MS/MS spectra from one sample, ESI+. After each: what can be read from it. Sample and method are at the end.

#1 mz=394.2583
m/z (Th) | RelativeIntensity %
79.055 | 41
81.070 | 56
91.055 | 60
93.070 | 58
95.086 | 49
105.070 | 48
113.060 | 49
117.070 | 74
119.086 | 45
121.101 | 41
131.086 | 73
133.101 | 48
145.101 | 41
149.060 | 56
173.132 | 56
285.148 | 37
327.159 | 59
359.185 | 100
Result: Likely formula C22H32O5 ([M+NH4]+, ion C22H36NO5+). Retention time: 9.2 min.
Fragment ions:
  79.055 C6H7+
  81.070 C6H9+
  91.055 C7H7+
  93.070 C7H9+
  95.086 C7H11+
  105.070 C8H9+
  113.060 C6H9O2+
  117.070 C9H9+
  119.086 C9H11+
  131.086 C10H11+
  145.101 C11H13+
  149.060 C9H9O2+
  173.132 C13H17+

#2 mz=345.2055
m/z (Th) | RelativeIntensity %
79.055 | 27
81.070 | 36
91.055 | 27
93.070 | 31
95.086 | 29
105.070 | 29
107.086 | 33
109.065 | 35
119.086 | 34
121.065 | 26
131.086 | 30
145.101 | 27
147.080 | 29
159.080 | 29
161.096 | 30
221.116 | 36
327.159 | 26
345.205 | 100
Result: The ion is C21H29O4+. Retention time: 9.5 min.
Fragment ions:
  79.055 C6H7+
  81.070 C6H9+
  91.055 C7H7+
  93.070 C7H9+
  95.086 C7H11+
  105.070 C8H9+
  107.086 C8H11+
  109.065 C7H9O+
  119.086 C9H11+
  121.065 C8H9O+
  131.086 C10H11+
  145.101 C11H13+
  147.080 C10H11O+ (C11H18O3 lost)
  159.080 C11H11O+ (C10H18O3 lost)
  161.096 C11H13O+ (C10H16O3 lost)
  345.205 C21H29O4+ precursor

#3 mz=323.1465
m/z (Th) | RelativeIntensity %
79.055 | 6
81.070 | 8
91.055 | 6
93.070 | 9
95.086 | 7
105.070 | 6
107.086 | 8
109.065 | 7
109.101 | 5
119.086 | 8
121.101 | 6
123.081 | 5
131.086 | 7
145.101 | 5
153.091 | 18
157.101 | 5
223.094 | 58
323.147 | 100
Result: Ion formula probably C15H24NaO6+. Another ion of the same compound would help confirm this. Retention time: 9.2 min.
Fragment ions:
  79.055 C6H7+
  81.070 C6H9+
  91.055 C7H7+
  93.070 C7H9+
  95.086 C7H11+
  105.070 C8H9+
  107.086 C8H11+
  109.065 C7H9O+
  109.101 C8H13+
  119.086 C9H11+
  123.081 C8H11O+
  131.086 C10H11+ (C5H13NaO6 lost)
  145.101 C11H13+ (C4H11NaO6 lost)
  153.091 C9H13O2+ (C6H11NaO4 lost)
  157.101 C12H13+ (C3H11NaO6 lost)
  223.094 C10H16NaO4+ (C5H8O2 lost)
  323.147 C15H24NaO6+ precursor

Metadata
Source given for the study: environmental samples
MS platform: Q Exactive
Extract: PPL solid-phase extraction
Material: seawater dissolved organic matter
Title: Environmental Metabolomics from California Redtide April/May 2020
